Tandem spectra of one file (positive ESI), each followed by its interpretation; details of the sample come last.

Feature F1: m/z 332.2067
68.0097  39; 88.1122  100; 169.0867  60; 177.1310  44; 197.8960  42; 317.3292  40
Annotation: Best ion formula, uncertain: C16H30NO6+. This scan alone may not settle the call. Eluted at 359 s. CE 30.

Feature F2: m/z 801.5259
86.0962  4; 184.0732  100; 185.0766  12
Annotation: Likely the lipid PC 38:9 (C46H74NO8P, [M+H]+). The selected precursor is its M+1 isotope peak. Estimated probability 0.89. Eluted at 359 s. CE 30.

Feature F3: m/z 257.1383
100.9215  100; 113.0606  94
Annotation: Ion formula C13H21O5+; adduct and structure open. Another ion of the same compound would help confirm this. The spectrum may be mixed. Eluted at 359 s. CE 30.

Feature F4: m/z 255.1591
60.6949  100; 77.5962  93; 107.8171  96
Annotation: Ion formula C14H23O4+; adduct and structure open. This scan alone may not settle the call. Much of the strong signal is not assigned to this ion. The spectrum may be mixed. Eluted at 359 s. CE 30.

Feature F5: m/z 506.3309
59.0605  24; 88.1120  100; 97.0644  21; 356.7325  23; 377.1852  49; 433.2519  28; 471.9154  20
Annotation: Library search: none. No formula scored well. Fragments with one fitting formula: 97.0644 C6H9O+, 88.1120 C5H14N+, 59.0605 C2H7N2+. The spectrum may be mixed. Eluted at 359 s. CE 30.

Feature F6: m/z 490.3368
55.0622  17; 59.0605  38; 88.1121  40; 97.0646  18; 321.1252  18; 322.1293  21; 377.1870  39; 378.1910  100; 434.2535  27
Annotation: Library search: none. No formula scored well. Fragments with one fitting formula: 97.0646 C6H9O+, 88.1121 C5H14N+, 59.0605 C2H7N2+. The spectrum may be mixed. Eluted at 360 s. CE 30.

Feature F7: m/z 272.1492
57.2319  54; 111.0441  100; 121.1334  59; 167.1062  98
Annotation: C13H22NO5+; most likely C13H18O5 as [M+NH4]+. No structure assigned. This scan alone may not settle the call. Estimated probability 0.86. The spectrum may be mixed. Eluted at 360 s. CE 30.
Fragment ions: 111.0441: C6H7O2+; 167.1062: C10H15O2+

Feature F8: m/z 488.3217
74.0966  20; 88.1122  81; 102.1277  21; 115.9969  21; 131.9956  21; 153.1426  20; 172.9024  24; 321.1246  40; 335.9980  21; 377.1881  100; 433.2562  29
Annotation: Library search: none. No formula scored well. Fragments with one fitting formula: 102.1277 C6H16N+, 88.1122 C5H14N+, 74.0966 C4H12N+. The spectrum may be mixed. Eluted at 360 s. CE 30.

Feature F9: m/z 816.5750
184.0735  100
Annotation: Best ion formula, uncertain: C44H83NO10P+. Estimated probability 0.81. Eluted at 360 s. CE 30.
Fragment ions: 184.0735: C5H15NO4P+

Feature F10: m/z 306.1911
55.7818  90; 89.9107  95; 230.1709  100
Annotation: Best ion formula, uncertain: C14H28NO6+. This scan alone may not settle the call. Much of the strong signal is not assigned to this ion. Eluted at 360 s. CE 30.

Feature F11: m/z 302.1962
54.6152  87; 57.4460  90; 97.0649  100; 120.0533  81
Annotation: Best ion formula, uncertain: C15H28NO5+. This scan alone may not settle the call. Much of the strong signal is not assigned to this ion. Eluted at 360 s. CE 30.

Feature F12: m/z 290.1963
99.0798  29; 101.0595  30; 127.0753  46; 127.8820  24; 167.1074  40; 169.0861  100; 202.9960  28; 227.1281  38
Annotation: C14H28NO5+; most likely C14H24O5 as [M+NH4]+. No structure assigned. Much of the strong signal is not assigned to this ion. The spectrum may be mixed. Eluted at 360 s. CE 30.

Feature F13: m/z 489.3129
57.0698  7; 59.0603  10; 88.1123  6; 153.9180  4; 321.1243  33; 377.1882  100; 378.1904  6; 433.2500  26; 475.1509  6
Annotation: C29H46O4P+; most likely C29H45O4P as [M+H]+. No structure assigned. Eluted at 360 s. CE 30.

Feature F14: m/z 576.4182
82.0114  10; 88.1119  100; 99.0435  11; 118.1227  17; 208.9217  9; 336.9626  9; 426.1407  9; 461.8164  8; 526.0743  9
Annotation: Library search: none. Tentative formulas, best first: C34H59NO4P+ (49% of fragment height). Fragments with one fitting formula: 118.1227 C6H16NO+, 99.0435 C5H7O2+, 88.1119 C5H14N+. Eluted at 360 s. CE 30.

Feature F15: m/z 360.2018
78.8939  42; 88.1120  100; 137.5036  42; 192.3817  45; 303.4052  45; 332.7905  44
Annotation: Best ion formula, uncertain: C17H30NO7+. Another ion of the same compound would help confirm this. Much of the strong signal is not assigned to this ion. The spectrum may be mixed. Eluted at 361 s. CE 30.

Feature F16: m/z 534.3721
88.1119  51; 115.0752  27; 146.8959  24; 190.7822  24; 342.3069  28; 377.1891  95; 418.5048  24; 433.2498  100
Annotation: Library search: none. No formula scored well. Fragments with one fitting formula: 115.0752 C6H11O2+, 88.1119 C5H14N+. Eluted at 361 s. CE 30.

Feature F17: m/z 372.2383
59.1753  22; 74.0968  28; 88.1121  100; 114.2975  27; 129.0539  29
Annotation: Best ion formula, uncertain: C19H34NO6+. This scan alone may not settle the call. Estimated probability 0.70. The spectrum may be mixed. Eluted at 361 s. CE 30.
Fragment ions: 74.0968: C4H12N+; 88.1121: C5H14N+; 129.0539: C6H9O3+

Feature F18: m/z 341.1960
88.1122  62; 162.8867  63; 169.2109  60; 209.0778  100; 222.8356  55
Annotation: Best ion formula, uncertain: C18H29O6+. Another ion of the same compound would help confirm this. Much of the strong signal is not assigned to this ion. The spectrum may be mixed. Eluted at 361 s. CE 30.

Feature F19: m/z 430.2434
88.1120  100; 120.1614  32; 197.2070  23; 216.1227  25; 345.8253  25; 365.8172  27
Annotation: Best ion formula, uncertain: C21H36NO8+. Another ion of the same compound would help confirm this. Estimated probability 0.75. The spectrum may be mixed. Eluted at 361 s. CE 30.
Fragment ions: 88.1120: C5H14N+; 216.1227: C10H18NO4+

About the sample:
Species: Caenorhabditis elegans
Instrument: Thermo Orbitrap ID-X Tribrid
Study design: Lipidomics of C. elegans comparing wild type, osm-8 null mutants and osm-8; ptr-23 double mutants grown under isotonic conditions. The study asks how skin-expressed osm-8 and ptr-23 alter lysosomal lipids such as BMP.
Genotype: osm-8(dr170) mutant
Time: day 1 adult
Medium: NGM plates with OP50, 51 mM NaCl
Method: positive mode lipidomics, C18
Material: whole worms (day 1 adults)
Project: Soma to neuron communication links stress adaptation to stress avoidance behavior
